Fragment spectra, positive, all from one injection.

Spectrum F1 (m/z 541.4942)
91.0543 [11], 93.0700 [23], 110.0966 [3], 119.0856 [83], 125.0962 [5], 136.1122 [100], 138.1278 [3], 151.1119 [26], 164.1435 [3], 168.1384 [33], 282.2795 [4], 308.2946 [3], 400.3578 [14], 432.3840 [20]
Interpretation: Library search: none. Ranked ion formulas (unconfirmed): C32H65N2O4+ (score 0.60, explains 86%). Assuming C32H65N2O4+: fragment formulas: 282.2795 C18H36NO+, 168.1384 C10H18NO+, 151.1119 C10H15O+, 136.1122 C9H14N+, 125.0962 C8H13O+, 119.0856 C9H11+, 93.0700 C7H9+, 91.0543 C7H7+. Eluted at 737 s.

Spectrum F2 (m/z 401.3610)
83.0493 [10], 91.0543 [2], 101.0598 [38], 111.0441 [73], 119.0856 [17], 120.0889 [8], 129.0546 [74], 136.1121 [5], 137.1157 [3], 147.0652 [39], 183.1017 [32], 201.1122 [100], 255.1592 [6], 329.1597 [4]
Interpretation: Ion formula C27H46NO+; adduct and structure open. The selected precursor is its M+1 isotope peak. Eluted at 739 s.

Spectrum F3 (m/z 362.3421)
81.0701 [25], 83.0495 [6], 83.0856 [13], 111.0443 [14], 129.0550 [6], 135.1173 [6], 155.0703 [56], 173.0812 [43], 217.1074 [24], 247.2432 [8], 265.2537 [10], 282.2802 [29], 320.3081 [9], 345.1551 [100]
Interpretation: Best ion formula, uncertain: C24H44NO+. Much of the strong signal is not assigned to this ion. Eluted at 740 s.

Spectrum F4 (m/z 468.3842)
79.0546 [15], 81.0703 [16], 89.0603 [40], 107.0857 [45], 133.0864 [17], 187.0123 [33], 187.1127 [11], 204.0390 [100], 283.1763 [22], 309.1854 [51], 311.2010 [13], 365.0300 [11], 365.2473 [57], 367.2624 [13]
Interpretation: Best ion formula, uncertain: C31H50NO2+. A better scan would help confirm this. Eluted at 741 s.

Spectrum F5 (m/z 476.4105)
93.0700 [23] [C7H9+], 95.0857 [44] [C7H11+], 109.1013 [13] [C8H13+], 113.0600 [18] [C6H9O2+], 119.0857 [50] [C9H11+], 136.1122 [100] [C9H14N+], 137.0963 [30] [C9H13O+], 138.1283 [16] [C9H16N+], 154.1228 [99] [C9H16NO+], 195.1375 [40] [C12H19O2+], 212.1648 [53] [C12H22NO2+], 217.9064 [10], 297.2803 [10], 400.3600 [14]
Interpretation: Best ion formula, uncertain: C30H54NO3+. Eluted at 742 s.

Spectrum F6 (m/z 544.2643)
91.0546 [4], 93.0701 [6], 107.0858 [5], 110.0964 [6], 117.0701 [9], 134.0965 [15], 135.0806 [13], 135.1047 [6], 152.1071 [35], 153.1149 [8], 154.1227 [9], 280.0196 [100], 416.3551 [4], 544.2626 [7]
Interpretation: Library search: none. Formula: undetermined. By mass alone: 154.1227 C9H16NO+, 152.1071 C9H14NO+, 135.0806 C9H11O+, 134.0965 C9H12N+, 117.0701 C9H9+, 110.0964 C7H12N+, 107.0858 C8H11+, 93.0701 C7H9+. Eluted at 743 s.

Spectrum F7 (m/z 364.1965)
83.0492 [4], 89.0596 [2], 100.1120 [2], 101.0598 [20] [C5H9O2+], 111.0441 [34] [C6H7O2+], 129.0546 [48], 147.0653 [38] [C6H11O4+], 151.0970 [2], 183.1017 [11] [C10H15O3+], 201.1122 [100] [C10H17O4+], 311.1493 [3], 329.1598 [8] [C16H25O7+ (loss of H2O + NH3)]
Interpretation: Tentatively 6-[4-(5-carboxypentanoyloxy)butoxy]-6-oxohexanoic acid, O=C(O)CCCCC(=O)OCCCCOC(=O)CCCCC(=O)O or a related isomer (C16H26O8, [M+NH4]+). Likely class: Carboxylic acids and derivatives. Eluted at 744 s.
Ranked candidates for C16H26O8 [M+NH4]+: 6-[4-(5-carboxypentanoyloxy)butoxy]-6-oxohexanoic acid, O=C(O)CCCCC(=O)OCCCCOC(=O)CCCCC(=O)O: 0.37; 6-[3-(5-carboxypentanoyloxy)butoxy]-6-oxohexanoic acid, CC(CCOC(=O)CCCCC(=O)O)OC(=O)CCCCC(=O)O: 0.15; something else: 0.48

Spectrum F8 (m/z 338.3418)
81.0701 [46] [C6H9+], 83.0857 [66] [C6H11+], 95.0856 [49] [C7H11+], 97.1013 [71] [C7H13+], 100.0758 [21] [C5H10NO+], 109.1013 [31] [C8H13+], 111.1169 [32] [C8H15+], 114.0915 [25] [C6H12NO+], 121.1013 [35] [C9H13+], 135.1169 [38] [C10H15+], 149.1326 [27] [C11H17+], 303.3050 [41] [C22H39+ (loss of H2O + NH3)], 321.3155 [45] [C22H41O+ (loss of NH3)], 338.3422 [100] [precursor]
Interpretation: Ion C22H44NO+, likely [M+H]+ of C22H43NO; structure open. Likely class: Fatty Acyls. Eluted at 745 s.

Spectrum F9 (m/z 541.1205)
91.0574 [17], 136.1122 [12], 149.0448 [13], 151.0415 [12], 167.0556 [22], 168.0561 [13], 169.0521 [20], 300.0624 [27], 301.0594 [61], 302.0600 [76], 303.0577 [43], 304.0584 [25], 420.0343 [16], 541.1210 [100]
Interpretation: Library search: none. Formula: undetermined. By mass alone: 168.0561 C10H6N3+, 149.0448 C5H9O5+, 136.1122 C9H14N+. Eluted at 745 s.

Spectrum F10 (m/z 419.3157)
101.0598 [36] [C5H9O2+], 111.0442 [77] [C6H7O2+], 112.0475 [27], 129.0547 [82], 130.0581 [31], 147.0653 [46] [C6H11O4+], 148.0687 [15], 149.0235 [17] [C8H5O3+], 183.1018 [27] [C10H15O3+], 184.1052 [25], 201.1123 [100] [C10H17O4+], 202.1156 [86], 330.1634 [15], 402.2209 [43]
Interpretation: Best ion formula, uncertain: C26H43O4+. Likely class: Benzene and substituted derivatives. A better scan would help confirm this. Eluted at 747 s.

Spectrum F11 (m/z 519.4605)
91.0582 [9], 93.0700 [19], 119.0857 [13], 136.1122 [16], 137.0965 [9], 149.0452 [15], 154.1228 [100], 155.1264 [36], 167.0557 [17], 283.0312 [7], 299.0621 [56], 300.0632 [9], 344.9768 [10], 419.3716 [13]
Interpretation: Ion formula C33H60NO3+; adduct and structure open. The selected precursor is its M+1 isotope peak. Eluted at 751 s.

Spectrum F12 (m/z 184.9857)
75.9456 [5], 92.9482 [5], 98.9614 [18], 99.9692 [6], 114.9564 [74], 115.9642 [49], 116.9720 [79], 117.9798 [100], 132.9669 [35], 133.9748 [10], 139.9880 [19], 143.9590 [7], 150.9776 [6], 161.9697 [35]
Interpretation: Likely inorganic or metal-containing ion. Eluted at 752 s.

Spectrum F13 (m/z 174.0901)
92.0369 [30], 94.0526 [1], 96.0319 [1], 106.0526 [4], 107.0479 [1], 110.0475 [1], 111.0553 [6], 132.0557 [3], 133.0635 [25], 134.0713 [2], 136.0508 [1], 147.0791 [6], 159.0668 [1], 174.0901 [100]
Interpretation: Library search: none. Formula: undetermined. Precursor loses HCN to 147.0791. By mass alone: 134.0713 C7H8N3+, 132.0557 C7H6N3+. Eluted at 763 s.

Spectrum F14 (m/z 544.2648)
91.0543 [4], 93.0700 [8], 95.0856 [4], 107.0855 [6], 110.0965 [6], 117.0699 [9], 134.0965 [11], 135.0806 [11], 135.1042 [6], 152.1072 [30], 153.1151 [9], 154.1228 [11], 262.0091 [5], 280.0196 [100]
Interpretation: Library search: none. Ranked ion formulas (unconfirmed): C30H43NO4PS+ (score 0.09, explains 97%). By mass alone: 154.1228 C9H16NO+, 152.1072 C9H14NO+, 135.0806 C9H11O+, 134.0965 C9H12N+, 117.0699 C9H9+, 110.0965 C7H12N+, 107.0855 C8H11+, 93.0700 C7H9+. Eluted at 763 s.

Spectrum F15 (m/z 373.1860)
83.0493 [9] [C5H7O+], 101.0599 [11] [C5H9O2+], 111.0441 [27] [C6H7O2+], 127.0756 [3], 129.0547 [17], 147.0661 [5] [C6H11O4+], 155.0704 [53] [C8H11O3+], 173.0810 [100] [C8H13O4+], 183.1022 [4] [C10H15O3+], 227.1279 [8] [C12H19O4+], 245.1396 [5], 373.1868 [29] [precursor]
Interpretation: Ion C18H29O8+, likely [M+H]+ of C18H28O8; structure open. Eluted at 766 s.
Ranked candidates for C18H28O8 [M+H]+: O=C1CCCCC(=O)OCCOC(=O)CCCCC(=O)OCCCCO1 (in silico): 0.12; O=C1CCCCC(=O)OCCCCOC(=O)CCC(=O)OCCCCO1 (in silico): 0.03; something else: 0.85

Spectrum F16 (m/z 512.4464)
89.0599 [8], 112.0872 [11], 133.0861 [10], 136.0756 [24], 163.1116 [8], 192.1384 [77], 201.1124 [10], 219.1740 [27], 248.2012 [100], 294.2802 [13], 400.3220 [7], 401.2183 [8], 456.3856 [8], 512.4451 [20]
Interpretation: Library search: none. Ranked ion formulas (unconfirmed): C34H58NO2+ (score 0.84, explains 68%). The first would be C34H57NO2 as [M+H]+. Assuming C34H58NO2+: peaks explained: 456.3856 C30H50NO2+, 400.3220 C26H42NO2+, 294.2802 C19H36NO+, 248.2012 C16H26NO+, 219.1740 C15H23O+, 192.1384 C12H18NO+, 163.1116 C11H15O+, 136.0756 C8H10NO+. Eluted at 772 s.

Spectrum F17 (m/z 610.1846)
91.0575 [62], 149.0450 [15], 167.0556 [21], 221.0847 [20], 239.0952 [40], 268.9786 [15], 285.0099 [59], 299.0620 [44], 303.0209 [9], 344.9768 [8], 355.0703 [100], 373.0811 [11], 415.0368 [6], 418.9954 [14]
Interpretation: Likely siloxane background ion. Eluted at 777 s.

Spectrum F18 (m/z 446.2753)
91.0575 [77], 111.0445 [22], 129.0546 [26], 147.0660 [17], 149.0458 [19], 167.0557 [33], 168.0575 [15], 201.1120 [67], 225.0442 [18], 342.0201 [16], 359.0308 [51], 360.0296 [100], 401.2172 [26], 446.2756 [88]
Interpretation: Best ion formula, uncertain: C22H40NO8+. A better scan would help confirm this. Eluted at 784 s.

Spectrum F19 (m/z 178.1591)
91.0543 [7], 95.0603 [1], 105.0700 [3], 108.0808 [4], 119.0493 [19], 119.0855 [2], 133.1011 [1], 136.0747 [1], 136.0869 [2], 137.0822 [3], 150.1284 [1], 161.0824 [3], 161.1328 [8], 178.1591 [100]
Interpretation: Ion C12H20N+, likely [M+H]+ of C12H19N; structure open. Eluted at 784 s.

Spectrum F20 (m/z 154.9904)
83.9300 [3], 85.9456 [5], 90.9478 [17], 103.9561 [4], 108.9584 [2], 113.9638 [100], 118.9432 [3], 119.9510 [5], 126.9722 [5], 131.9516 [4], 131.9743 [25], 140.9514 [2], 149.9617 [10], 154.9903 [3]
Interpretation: Likely inorganic or metal-containing ion. Eluted at 788 s.

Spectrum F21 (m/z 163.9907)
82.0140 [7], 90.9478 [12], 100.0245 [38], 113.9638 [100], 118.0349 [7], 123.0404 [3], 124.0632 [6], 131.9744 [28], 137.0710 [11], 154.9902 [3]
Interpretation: Likely iron adduct ion: FeC5H6N3+. Eluted at 788 s.

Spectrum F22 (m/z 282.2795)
81.0701 [29] [C6H9+], 83.0858 [48] [C6H11+], 95.0857 [36] [C7H11+], 97.0649 [17] [C6H9O+], 97.1013 [52] [C7H13+], 100.0758 [18] [C5H10NO+], 109.1014 [23] [C8H13+], 111.1169 [24] [C8H15+], 121.1013 [25] [C9H13+], 135.1170 [28] [C10H15+], 149.1329 [27] [C11H17+], 247.2423 [43] [C18H31+ (loss of H2O + NH3)], 265.2530 [32] [C18H33O+ (loss of NH3)], 282.2795 [100] [precursor]
Interpretation: Tentatively the lipid FA 18:1 amide (C18H35NO, [M+H]+). Eluted at 788 s.

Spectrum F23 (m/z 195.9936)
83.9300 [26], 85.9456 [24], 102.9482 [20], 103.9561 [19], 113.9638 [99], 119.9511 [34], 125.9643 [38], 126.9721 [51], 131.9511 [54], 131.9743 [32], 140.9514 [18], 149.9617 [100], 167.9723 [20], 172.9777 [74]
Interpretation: Likely inorganic or metal-containing ion. Eluted at 789 s.

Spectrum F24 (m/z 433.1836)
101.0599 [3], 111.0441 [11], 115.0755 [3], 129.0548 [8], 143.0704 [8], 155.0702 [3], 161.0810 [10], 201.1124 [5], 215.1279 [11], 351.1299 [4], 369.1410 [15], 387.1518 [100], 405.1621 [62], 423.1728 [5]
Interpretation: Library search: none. Formula: undetermined. By mass alone: 161.0810 C7H13O4+, 143.0704 C7H11O3+, 111.0441 C6H7O2+. Eluted at 789 s.

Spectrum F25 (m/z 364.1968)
83.0493 [4] [C5H7O+], 101.0598 [21] [C5H9O2+], 111.0442 [41] [C6H7O2+], 129.0547 [54], 147.0653 [38] [C6H11O4+], 183.1018 [13] [C10H15O3+], 201.1123 [100] [C10H17O4+], 311.1492 [2], 329.1597 [7] [C16H25O7+ (loss of H2O + NH3)], 347.1618 [2]
Interpretation: Tentatively 6-[4-(5-carboxypentanoyloxy)butoxy]-6-oxohexanoic acid, O=C(O)CCCCC(=O)OCCCCOC(=O)CCCCC(=O)O or a related isomer (C16H26O8, [M+NH4]+). Likely class: Carboxylic acids and derivatives. Eluted at 789 s.
Ranked candidates for C16H26O8 [M+NH4]+: 6-[4-(5-carboxypentanoyloxy)butoxy]-6-oxohexanoic acid, O=C(O)CCCCC(=O)OCCCCOC(=O)CCCCC(=O)O: 0.37; 6-[3-(5-carboxypentanoyloxy)butoxy]-6-oxohexanoic acid, CC(CCOC(=O)CCCCC(=O)O)OC(=O)CCCCC(=O)O: 0.15; something else: 0.48

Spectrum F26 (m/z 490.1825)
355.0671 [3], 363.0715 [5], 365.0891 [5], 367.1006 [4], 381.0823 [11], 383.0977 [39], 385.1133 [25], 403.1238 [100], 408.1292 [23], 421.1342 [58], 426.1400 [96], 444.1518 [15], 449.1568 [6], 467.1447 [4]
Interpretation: Likely metal adduct ion. Eluted at 790 s.

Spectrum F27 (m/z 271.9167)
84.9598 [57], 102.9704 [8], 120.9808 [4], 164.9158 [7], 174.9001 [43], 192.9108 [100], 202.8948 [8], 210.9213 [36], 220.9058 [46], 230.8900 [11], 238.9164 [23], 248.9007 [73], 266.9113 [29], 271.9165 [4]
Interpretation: Likely inorganic or metal-containing ion. Eluted at 790 s.

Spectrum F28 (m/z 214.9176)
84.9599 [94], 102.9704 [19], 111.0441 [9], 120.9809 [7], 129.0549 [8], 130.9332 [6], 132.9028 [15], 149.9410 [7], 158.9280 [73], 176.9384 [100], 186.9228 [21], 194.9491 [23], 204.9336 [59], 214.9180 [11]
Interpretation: Likely inorganic or metal-containing ion. Eluted at 794 s.

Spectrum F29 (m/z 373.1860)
83.0493 [9] [C5H7O+], 101.0598 [13] [C5H9O2+], 111.0441 [31] [C6H7O2+], 127.0754 [4], 129.0546 [16], 147.0654 [3], 155.0704 [49] [C8H11O3+], 173.0810 [100] [C8H13O4+], 183.1020 [3], 227.1279 [8] [C12H19O4+], 232.9278 [6], 245.1388 [5] [C12H21O5+], 277.8708 [4], 373.1858 [26] [precursor]
Interpretation: Ion C18H29O8+, likely [M+H]+ of C18H28O8; structure open. Eluted at 794 s.
Ranked candidates for C18H28O8 [M+H]+: O=C1CCCCC(=O)OCCOC(=O)CCCCC(=O)OCCCCO1 (in silico): 0.12; O=C1CCCCC(=O)OCCCCOC(=O)CCC(=O)OCCCCO1 (in silico): 0.03; something else: 0.85

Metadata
Source given for the study: environmental samples
Acquired on: Q Exactive
Study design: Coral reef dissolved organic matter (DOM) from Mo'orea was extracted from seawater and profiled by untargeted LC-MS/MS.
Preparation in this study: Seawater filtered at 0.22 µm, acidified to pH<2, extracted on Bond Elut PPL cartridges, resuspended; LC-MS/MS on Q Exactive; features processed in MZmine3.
Method: Q Exactive LC-MS/MS, PPL extract
Setting: coral reef, Mo'orea
Material: seawater DOM (PPL extract)
Data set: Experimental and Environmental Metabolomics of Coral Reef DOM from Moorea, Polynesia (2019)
